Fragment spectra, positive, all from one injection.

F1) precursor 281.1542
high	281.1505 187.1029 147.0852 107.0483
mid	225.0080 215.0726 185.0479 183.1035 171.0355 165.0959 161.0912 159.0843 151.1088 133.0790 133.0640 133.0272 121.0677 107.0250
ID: Best ion formula, uncertain: C19H21O2+. A better scan would help confirm this. Much of the strong signal is not assigned to this ion. Retention time: 189 s.

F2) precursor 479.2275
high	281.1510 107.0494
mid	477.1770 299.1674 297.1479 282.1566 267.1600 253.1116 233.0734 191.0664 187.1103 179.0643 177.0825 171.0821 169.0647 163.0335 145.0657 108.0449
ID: C25H35O9+; most likely C25H34O9 as [M+H]+. No structure assigned. A better scan would help confirm this. Confidence 0.71. Retention time: 190 s.
Possible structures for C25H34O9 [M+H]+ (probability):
OCC1OC(OC(CCc2ccc(O)cc2)CC(O)CCc2ccc(O)cc2)C(O)C(O)C1O 0.15
OCC1OC(OC(CCc2ccc(O)cc2)C(O)CCCc2ccc(O)cc2)C(O)C(O)C1O 0.03
something else 0.82
Assigned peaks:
297.1479 C19H21O3+
281.1510 C19H21O2+
267.1600 C15H23O4+
187.1103 C13H15O+
171.0821 C12H11O+
169.0647 C12H9O+
145.0657 C10H9O+
107.0494 C7H7O+

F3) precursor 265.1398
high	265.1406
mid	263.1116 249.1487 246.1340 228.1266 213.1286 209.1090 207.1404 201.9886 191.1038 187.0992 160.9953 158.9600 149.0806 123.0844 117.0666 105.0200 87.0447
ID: Best ion formula, uncertain: C15H21O4+. A better scan would help confirm this. Much of the strong signal is not assigned to this ion. Retention time: 190 s.

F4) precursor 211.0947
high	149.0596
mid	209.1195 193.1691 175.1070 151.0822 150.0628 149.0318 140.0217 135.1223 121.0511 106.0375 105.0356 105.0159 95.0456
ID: Ion formula C11H15O4+; adduct and structure open. A better scan would help confirm this. Much of the strong signal is not assigned to this ion. Retention time: 191 s.

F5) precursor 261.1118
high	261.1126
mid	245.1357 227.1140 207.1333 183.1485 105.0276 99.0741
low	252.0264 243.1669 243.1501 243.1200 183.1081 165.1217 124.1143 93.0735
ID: Best ion formula, uncertain: C13H18NaO4+. Another ion of the same compound would help confirm this. Retention time: 193 s.

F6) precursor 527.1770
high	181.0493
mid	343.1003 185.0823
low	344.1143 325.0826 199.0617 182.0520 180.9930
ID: [M+H]+ of C24H30O13; a weak lead is COc1cc(C(=O)OCC2OC(Oc3cc(OC)c(OC)c(OC)c3)C(O)C(O)C2O)cc(OC)c1O or something close to it. Class: Tannins. Confidence 0.52. Retention time: 196 s.
Possible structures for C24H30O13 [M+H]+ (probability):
COc1cc(C(=O)OCC2OC(Oc3cc(OC)c(OC)c(OC)c3)C(O)C(O)C2O)cc(OC)c1O 0.12
COc1cc(OC)c(OC2OC(COC(=O)c3cc(OC)c(O)c(OC)c3)C(O)C(O)C2O)c(OC)c1 (in silico) 0.04
something else 0.84
Assigned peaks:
343.1003 C15H19O9+
199.0617 C9H11O5+
185.0823 C9H13O4+
181.0493 C9H9O4+

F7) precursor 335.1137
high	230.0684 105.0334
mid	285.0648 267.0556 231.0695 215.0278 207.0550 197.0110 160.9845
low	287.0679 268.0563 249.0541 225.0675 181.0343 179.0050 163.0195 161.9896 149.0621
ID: Likely metal adduct ion. Confidence 0.66. Retention time: 198 s.

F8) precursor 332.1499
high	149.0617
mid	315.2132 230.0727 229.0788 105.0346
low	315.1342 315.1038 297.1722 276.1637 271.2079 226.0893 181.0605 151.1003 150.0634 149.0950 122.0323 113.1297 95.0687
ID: Ion formula C18H22NO5+; adduct and structure open. A better scan would help confirm this. Much of the strong signal is not assigned to this ion. Retention time: 200 s.

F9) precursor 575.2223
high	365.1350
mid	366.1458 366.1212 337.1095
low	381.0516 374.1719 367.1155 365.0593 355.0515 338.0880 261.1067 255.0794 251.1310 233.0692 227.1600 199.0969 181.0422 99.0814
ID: C31H36NaO9+; most likely C31H36O9 as [M+Na]+. No structure assigned. A better scan would help confirm this. Confidence 0.71. Retention time: 201 s.
Assigned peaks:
365.0593 C18H14NaO7+
337.1095 C20H17O5+

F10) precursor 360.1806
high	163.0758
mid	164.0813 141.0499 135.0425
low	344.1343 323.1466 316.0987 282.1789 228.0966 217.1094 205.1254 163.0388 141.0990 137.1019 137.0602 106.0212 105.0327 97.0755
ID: Best ion formula, uncertain: C20H26NO5+. Confidence 0.60. Retention time: 203 s.
Assigned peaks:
163.0758 C10H11O2+
163.0388 C9H7O3+
137.0602 C8H9O2+
135.0425 C8H7O2+
105.0327 C7H5O+

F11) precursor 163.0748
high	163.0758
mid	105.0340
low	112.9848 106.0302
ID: C10H11O2+; most likely C10H10O2 as [M+H]+. No structure assigned. Confidence 0.85. Retention time: 204 s.
Possible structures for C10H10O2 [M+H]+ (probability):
Allyl benzoate, C=CCOC(=O)c1ccccc1 0.35
Benzoylacetone, CC(=O)CC(=O)c1ccccc1 0.10
1-(7-methoxycyclohepta-1,3,4,6-tetraen-1-yl)ethanone, COC1=CC=C=CC=C1C(C)=O 0.07
something else 0.48
Assigned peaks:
163.0758 C10H11O2+ precursor
105.0340 C7H5O+ (loss of C3H6O)

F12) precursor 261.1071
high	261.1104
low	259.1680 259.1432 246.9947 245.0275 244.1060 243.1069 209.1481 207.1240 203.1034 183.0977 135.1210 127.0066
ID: Best ion formula, uncertain: C13H18NaO4+. Another ion of the same compound would help confirm this. Retention time: 204 s.

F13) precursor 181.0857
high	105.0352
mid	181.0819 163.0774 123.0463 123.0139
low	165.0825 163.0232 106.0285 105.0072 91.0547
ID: C10H13O3+; most likely C10H12O3 as [M+H]+. No structure assigned. A better scan would help confirm this. Confidence 0.92. Retention time: 206 s.
Possible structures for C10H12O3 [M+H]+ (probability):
3-hydroxypropyl benzoate, O=C(OCCCO)c1ccccc1 0.39
2-hydroxypropyl benzoate, CC(O)COC(=O)c1ccccc1 0.15
something else 0.46
Assigned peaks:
105.0352 C7H5O+ (loss of C3H8O2)
91.0547 C7H7+ (loss of C3H6O3)

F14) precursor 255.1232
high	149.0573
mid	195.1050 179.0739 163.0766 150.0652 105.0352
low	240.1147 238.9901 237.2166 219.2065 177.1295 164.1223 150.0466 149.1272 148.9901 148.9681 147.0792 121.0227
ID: Best ion formula, uncertain: C13H19O5+. A better scan would help confirm this. Much of the strong signal is not assigned to this ion. Retention time: 207 s.

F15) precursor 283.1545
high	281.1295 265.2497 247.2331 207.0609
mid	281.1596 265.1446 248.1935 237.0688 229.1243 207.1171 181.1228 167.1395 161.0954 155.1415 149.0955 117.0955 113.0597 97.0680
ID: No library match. No confident formula. Losses from the precursor: H2O to 265.1446, 3 H2O to 229.1243. Retention time: 209 s.

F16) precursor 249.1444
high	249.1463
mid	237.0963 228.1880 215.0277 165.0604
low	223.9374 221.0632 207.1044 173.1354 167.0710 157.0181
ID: Ion formula C13H22NaO3+; adduct and structure open. Another ion of the same compound would help confirm this. Retention time: 210 s.

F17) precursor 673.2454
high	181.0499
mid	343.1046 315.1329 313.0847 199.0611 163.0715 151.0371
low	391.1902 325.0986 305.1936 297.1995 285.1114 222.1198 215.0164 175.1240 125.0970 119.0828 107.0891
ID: Best ion formula, uncertain: C32H42NaO14+. Confidence 0.60. Retention time: 211 s.
Assigned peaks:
343.1046 C15H19O9+
315.1329 C20H20NaO2+
199.0611 C9H11O5+
181.0499 C9H9O4+
163.0715 C8H12NaO2+
151.0371 C6H8NaO3+
125.0970 C8H13O+

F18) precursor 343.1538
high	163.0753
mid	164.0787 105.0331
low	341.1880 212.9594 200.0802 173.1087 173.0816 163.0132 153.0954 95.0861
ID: [M+H]+ of C20H22O5; best candidate, uncertain: Di(propylene glycol) dibenzoate, CC(COCC(C)OC(=O)c1ccccc1)OC(=O)c1ccccc1. A better scan would help confirm this. Confidence 0.56. Retention time: 215 s.
Possible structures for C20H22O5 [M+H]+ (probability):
Di(propylene glycol) dibenzoate, CC(COCC(C)OC(=O)c1ccccc1)OC(=O)c1ccccc1 0.56
2-(2-benzoyloxypropoxy)propyl benzoate, CC(COC(=O)c1ccccc1)OCC(C)OC(=O)c1ccccc1 0.04
something else 0.40
Assigned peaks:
163.0753 C10H11O2+
105.0331 C7H5O+
95.0861 C7H11+

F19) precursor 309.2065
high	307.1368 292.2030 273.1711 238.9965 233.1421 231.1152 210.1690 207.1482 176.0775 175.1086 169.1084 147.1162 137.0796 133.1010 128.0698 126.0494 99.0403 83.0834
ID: Best ion formula, uncertain: C18H29O4+. A better scan would help confirm this. Much of the strong signal is not assigned to this ion. Retention time: 217 s.

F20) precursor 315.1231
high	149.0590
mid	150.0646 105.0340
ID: [M+H]+ of C18H18O5, probably Diethylene glycol dibenzoate, O=C(OCCOCCOC(=O)c1ccccc1)c1ccccc1. Confidence 0.88. Retention time: 219 s.
Possible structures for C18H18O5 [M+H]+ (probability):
Diethylene glycol dibenzoate, O=C(OCCOCCOC(=O)c1ccccc1)c1ccccc1 0.88
something else 0.12
Assigned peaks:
149.0590 C9H9O2+ (*CCOC(=O)c1ccccc1)
105.0340 C7H5O+ benzoyl

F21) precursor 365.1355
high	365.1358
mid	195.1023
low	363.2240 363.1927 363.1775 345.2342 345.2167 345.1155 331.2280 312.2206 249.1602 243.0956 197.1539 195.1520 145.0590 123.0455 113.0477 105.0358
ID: Best ion formula, uncertain: C20H22NaO5+. Another ion of the same compound would help confirm this. Retention time: 224 s.

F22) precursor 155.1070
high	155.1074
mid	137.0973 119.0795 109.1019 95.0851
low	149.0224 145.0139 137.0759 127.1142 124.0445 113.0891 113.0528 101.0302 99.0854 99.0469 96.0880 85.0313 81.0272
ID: C9H15O2+; most likely C9H14O2 as [M+H]+. No structure assigned. Confidence 0.84. Retention time: 225 s.
Possible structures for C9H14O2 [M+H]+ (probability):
1-hydroxy-7,7-dimethylbicyclo[2.2.1]heptan-2-one, CC1(C)C2CCC1(O)C(=O)C2 0.12
5-methyl-1-oxaspiro[3.5]nonan-2-one, CC1CCCCC12CC(=O)O2 0.10
7-methyloct-7-ene-2,4-dione, C=C(C)CCC(=O)CC(C)=O 0.08
something else 0.70
Assigned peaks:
155.1074 C9H15O2+ precursor
137.0973 C9H13O+ (loss of H2O)
109.1019 C8H13+ (loss of CH2O2)
95.0851 C7H11+ (loss of C2H4O2)

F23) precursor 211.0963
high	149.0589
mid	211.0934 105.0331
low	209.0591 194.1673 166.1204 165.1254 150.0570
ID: [M+H]+ of C11H14O4, probably 2-(2-Hydroxyethoxy)ethyl benzoate, O=C(OCCOCCO)c1ccccc1. A better scan would help confirm this. Confidence 0.77. Retention time: 226 s.
Possible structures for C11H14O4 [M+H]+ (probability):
2-(2-Hydroxyethoxy)ethyl benzoate, O=C(OCCOCCO)c1ccccc1 0.77
something else 0.23
Assigned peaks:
149.0589 C9H9O2+ (*CCOC(=O)c1ccccc1)
105.0331 C7H5O+ benzoyl

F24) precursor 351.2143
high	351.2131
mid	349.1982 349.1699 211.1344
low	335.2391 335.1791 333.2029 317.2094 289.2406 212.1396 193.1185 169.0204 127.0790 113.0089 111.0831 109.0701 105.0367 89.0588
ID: Best ion formula, uncertain: C20H31O5+. A better scan would help confirm this. Retention time: 227 s.

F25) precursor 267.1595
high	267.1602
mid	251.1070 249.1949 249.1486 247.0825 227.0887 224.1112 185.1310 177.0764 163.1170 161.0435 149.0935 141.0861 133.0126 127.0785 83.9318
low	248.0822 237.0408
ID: Best ion formula, uncertain: C15H23O4+. A better scan would help confirm this. Much of the strong signal is not assigned to this ion. Retention time: 227 s.

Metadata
Source: Homo sapiens
Instrument: maXis
Run details: clinical group: deceased; extract: 80% methanol; method: reverse phase C18, positive ESI, maXis II; material: skin swab; treatment: decomposition of donor body outdoors
Dataset: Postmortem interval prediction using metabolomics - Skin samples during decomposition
